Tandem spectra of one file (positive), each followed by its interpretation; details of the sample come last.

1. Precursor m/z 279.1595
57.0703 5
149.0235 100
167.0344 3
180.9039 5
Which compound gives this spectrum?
[M+H]+ of C16H22O4; best candidate, uncertain: MEHP, CCCCC(CC)COC(=O)c1ccccc1C(=O)O.
Peak formulas, by exact mass: 57.0703 C4H9+; 149.0235 C8H5O3+ (loss of C8H18O)
Chance of each structure for C16H22O4 [M+H]+: 0.65 MEHP, CCCCC(CC)COC(=O)c1ccccc1C(=O)O; 0.04 Octyl hydrogen phthalate, CCCCCCCCOC(=O)c1ccccc1C(=O)O; 0.31 not listed

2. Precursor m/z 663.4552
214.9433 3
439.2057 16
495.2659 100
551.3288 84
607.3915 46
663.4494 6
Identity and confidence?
[M+H]+ of C42H63O4P, probably Tris(2,4-di-tert-butylphenyl)phosphate, CC(C)(C)c1ccc(OP(=O)(Oc2ccc(C(C)(C)C)cc2C(C)(C)C)Oc2ccc(C(C)(C)C)cc2C(C)(C)C)c(C(C)(C)C)c1.
Peak formulas, by exact mass: 495.2659 C30H40O4P+ (loss of C12H24); 551.3288 C34H48O4P+ (loss of C8H16); 607.3915 C38H56O4P+ (loss of C4H8); 663.4494 C42H64O4P+ precursor
Chance of each structure for C42H63O4P [M+H]+: 0.80 Tris(2,4-di-tert-butylphenyl)phosphate, CC(C)(C)c1ccc(OP(=O)(Oc2ccc(C(C)(C)C)cc2C(C)(C)C)Oc2ccc(C(C)(C)C)cc2C(C)(C)C)c(C(C)(C)C)c1; 0.04 tris(3,5-ditert-butylphenyl) phosphate, CC(C)(C)c1cc(OP(=O)(Oc2cc(C(C)(C)C)cc(C(C)(C)C)c2)Oc2cc(C(C)(C)C)cc(C(C)(C)C)c2)cc(C(C)(C)C)c1; 0.16 not listed

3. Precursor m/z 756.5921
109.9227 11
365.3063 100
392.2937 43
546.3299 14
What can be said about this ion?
Ion formula probably C43H83NO7P+. Class: Glycerophospholipids.
Peak formulas, by exact mass: 365.3063 C23H41O3+

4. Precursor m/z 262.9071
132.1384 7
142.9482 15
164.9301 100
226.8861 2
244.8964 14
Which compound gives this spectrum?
Likely inorganic or metal-containing ion.

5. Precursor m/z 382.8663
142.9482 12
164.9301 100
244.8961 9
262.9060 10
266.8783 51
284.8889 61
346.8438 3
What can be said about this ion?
Likely inorganic or metal-containing ion.

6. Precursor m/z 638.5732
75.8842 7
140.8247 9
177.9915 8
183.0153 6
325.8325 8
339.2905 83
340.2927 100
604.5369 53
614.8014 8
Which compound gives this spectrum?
Ion formula probably C39H76NO5+.

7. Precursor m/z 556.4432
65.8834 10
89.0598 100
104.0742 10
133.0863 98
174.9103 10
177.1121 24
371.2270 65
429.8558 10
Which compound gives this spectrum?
Likely Octaethylene glycol monododecyl ether, CCCCCCCCCCCCOCCOCCOCCOCCOCCOCCOCCOCCO or a close isomer (C28H58O9, [M+NH4]+).
Peak formulas, by exact mass: 89.0598 C4H9O2+; 133.0863 C6H13O3+; 177.1121 C8H17O4+; 371.2270 C16H35O9+ (loss of C12H27N)
Chance of each structure for C28H58O9 [M+NH4]+: 0.74 Octaethylene glycol monododecyl ether, CCCCCCCCCCCCOCCOCCOCCOCCOCCOCCOCCOCCO; 0.26 not listed

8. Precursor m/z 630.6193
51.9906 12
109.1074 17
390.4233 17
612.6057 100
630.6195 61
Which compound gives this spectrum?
A weak lead: Cer 42:2;O2, C42H81NO3, [M+H-H2O]+. A better scan would help confirm this.
Peak formulas, by exact mass: 612.6057 C42H78NO+ (loss of H2O); 630.6195 C42H80NO2+ precursor

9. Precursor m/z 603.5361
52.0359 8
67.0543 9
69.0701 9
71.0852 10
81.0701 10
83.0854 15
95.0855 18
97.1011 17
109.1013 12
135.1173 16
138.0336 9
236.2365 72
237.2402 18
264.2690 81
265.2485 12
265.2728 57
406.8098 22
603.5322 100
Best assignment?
The ion is C39H71O4+. A better scan would help confirm this. Some main peaks are unassigned, so the spectrum may be mixed.

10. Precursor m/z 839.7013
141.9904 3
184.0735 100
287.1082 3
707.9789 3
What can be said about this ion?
Likely the lipid SM 44:3;O2 (C49H95N2O6P, [M+H]+).
Peak formulas, by exact mass: 184.0735 C5H15NO4P+

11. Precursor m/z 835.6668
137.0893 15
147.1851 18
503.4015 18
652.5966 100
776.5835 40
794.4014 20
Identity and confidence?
Likely the lipid SM 42:2;O2 (C47H93N2O6P, [M+Na]+).

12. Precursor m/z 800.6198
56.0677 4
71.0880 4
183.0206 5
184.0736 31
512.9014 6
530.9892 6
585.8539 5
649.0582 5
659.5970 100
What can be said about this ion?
Ion formula probably C45H87NO8P+.
Peak formulas, by exact mass: 183.0206 C8H8O3P+; 184.0736 C5H15NO4P+; 659.5970 C43H79O4+ (loss of C2H8NO4P)

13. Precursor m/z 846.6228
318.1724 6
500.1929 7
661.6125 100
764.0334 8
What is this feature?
Ion formula probably C46H89NO10P+. Class: Glycerophospholipids.
Peak formulas, by exact mass: 661.6125 C43H81O4+ (loss of C3H8NO6P)

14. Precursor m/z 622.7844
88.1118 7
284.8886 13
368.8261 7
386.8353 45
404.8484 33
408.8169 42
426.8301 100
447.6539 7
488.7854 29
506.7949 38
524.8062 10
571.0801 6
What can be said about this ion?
Likely inorganic or metal-containing ion.

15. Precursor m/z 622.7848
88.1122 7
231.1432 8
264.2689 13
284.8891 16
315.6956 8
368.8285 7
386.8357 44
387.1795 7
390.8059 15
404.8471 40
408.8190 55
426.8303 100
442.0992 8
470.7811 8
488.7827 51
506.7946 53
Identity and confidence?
Likely inorganic or metal-containing ion.

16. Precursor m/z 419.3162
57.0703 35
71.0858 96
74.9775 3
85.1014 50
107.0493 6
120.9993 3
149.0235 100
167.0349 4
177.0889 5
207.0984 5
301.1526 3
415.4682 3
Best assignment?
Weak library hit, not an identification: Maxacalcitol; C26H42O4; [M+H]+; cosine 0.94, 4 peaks. Candidate ion formulas, none certain: C26H43O4+, score 0.89. The first would be C26H42O4 as [M+H]+. If C26H43O4+: main product ions: 149.0235 C8H5O3+, 107.0493 C7H7O+, 85.1014 C6H13+, 71.0858 C5H11+, 57.0703 C4H9+.

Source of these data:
Organism: Homo sapiens
Acquired on: Thermo Q Exactive Orbitrap
Sample: strain: 22Rv1; genotype: wild type control; extract: butanol-methanol 1:1; material: prostate cancer cells; chromatography: Reversed phase; Acquity CSH C18 (100 x 2.1mm, 1.7um); condition: 22rv1_CTL
Study: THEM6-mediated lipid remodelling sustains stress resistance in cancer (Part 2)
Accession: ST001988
